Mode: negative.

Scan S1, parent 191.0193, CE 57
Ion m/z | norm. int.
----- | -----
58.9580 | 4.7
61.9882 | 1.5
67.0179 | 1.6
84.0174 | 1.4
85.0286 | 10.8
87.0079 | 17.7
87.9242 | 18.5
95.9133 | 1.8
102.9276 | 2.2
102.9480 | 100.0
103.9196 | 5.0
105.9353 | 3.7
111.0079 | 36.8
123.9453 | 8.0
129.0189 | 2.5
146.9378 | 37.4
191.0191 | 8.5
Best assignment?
Composition C6H7O7-; not identified further. This scan alone may not settle the call. Some main peaks are unassigned, so the spectrum may be mixed. The spectrum may be mixed. RT 3.2 min.

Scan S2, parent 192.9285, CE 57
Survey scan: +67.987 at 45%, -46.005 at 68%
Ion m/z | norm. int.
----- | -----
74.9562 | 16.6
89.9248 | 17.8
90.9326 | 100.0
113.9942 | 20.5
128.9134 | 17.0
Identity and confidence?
Reads as inorganic or metal-containing ion. Estimated probability 0.65. RT 3.1 min.

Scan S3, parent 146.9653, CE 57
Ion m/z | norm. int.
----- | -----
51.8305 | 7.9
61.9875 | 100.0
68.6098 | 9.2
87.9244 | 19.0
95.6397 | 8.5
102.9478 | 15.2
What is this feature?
Reads as inorganic or metal-containing ion. This scan alone may not settle the call. Estimated probability 0.76. The spectrum may be mixed. RT 3.0 min.

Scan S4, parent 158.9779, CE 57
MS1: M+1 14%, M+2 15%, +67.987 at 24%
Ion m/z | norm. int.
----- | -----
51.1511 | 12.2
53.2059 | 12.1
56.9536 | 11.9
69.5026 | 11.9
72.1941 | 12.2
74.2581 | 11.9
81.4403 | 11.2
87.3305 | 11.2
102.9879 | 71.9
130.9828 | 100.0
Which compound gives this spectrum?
Likely magnesium adduct ion: MgC3H3O6-. This scan alone may not settle the call. Estimated probability 0.84. RT 3.1 min.

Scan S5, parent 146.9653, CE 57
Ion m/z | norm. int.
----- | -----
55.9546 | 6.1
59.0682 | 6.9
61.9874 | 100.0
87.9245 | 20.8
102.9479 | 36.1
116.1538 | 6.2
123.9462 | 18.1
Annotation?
Reads as inorganic or metal-containing ion. This scan alone may not settle the call. Estimated probability 0.71. The spectrum may be mixed. RT 3.2 min.

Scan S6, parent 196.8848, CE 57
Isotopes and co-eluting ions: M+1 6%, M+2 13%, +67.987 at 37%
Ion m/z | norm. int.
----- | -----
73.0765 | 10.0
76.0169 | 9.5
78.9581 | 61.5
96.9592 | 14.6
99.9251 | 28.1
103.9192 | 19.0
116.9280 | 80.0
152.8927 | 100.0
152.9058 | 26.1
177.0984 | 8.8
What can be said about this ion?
Reads as inorganic or metal-containing ion. Estimated probability 0.80. RT 3.1 min.

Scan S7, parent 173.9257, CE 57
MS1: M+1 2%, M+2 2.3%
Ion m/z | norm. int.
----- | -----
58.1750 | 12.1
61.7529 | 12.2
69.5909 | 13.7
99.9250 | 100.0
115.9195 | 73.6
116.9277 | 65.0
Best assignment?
Reads as metal adduct ion. Estimated probability 0.86. RT 3.1 min.

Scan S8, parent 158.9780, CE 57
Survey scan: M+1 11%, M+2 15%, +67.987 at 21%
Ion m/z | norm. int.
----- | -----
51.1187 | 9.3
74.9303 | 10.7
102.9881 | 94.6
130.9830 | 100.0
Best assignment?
Likely magnesium adduct ion: MgC3H3O6-. This scan alone may not settle the call. Estimated probability 0.84. RT 3.1 min.

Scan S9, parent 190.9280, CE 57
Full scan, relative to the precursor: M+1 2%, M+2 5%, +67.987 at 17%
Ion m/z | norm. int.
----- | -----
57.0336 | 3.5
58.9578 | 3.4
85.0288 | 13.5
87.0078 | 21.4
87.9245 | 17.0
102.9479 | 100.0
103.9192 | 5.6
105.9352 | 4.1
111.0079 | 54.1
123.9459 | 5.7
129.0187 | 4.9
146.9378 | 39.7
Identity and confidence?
Reads as inorganic or metal-containing ion. Estimated probability 0.80. RT 3.2 min.

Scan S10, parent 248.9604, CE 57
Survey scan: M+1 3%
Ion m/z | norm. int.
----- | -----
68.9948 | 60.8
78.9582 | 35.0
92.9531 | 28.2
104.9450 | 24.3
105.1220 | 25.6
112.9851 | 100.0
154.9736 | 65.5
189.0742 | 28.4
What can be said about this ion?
Reads as inorganic or metal-containing ion. Estimated probability 0.80. RT 3.3 min.

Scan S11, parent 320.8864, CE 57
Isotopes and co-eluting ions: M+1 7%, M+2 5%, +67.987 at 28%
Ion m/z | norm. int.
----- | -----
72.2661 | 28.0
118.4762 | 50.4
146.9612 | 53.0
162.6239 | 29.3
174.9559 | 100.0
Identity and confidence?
Reads as inorganic or metal-containing ion. This scan alone may not settle the call. Estimated probability 0.78. RT 3.2 min.

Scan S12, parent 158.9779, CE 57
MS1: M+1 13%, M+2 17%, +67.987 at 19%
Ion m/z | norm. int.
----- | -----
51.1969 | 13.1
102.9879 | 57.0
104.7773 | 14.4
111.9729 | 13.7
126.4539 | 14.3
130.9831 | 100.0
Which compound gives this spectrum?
Likely magnesium adduct ion: MgC3H3O6-. This scan alone may not settle the call. Estimated probability 0.84. RT 3.2 min.

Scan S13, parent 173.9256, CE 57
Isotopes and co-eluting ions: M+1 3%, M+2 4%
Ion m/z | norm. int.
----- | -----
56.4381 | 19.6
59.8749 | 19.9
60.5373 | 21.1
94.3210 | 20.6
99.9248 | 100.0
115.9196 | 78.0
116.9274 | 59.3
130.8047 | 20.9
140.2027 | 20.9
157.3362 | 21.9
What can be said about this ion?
Reads as metal adduct ion. Estimated probability 0.86. RT 3.2 min.

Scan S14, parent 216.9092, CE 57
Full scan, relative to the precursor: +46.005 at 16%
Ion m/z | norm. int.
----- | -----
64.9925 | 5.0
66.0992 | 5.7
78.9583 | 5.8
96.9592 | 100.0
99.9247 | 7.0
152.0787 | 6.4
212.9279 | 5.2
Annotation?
Reads as inorganic or metal-containing ion. Estimated probability 0.80. RT 3.1 min.

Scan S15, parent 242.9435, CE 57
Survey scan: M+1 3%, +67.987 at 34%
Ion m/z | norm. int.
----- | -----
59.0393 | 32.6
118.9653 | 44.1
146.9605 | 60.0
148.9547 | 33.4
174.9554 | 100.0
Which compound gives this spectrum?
Reads as inorganic or metal-containing ion. Estimated probability 0.65. RT 3.2 min.

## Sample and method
Acquired on: Thermo Q Exactive HF hybrid Orbitrap
Study design: Brain Heart Infusion bacterial growth medium was spiked with individual drugs to test whether drugs remain intact. These medium-only samples were compared with drug-treated stool-derived communities from another study. Each drug was run in positive and negative HILIC mode.
Run type: blank
Study: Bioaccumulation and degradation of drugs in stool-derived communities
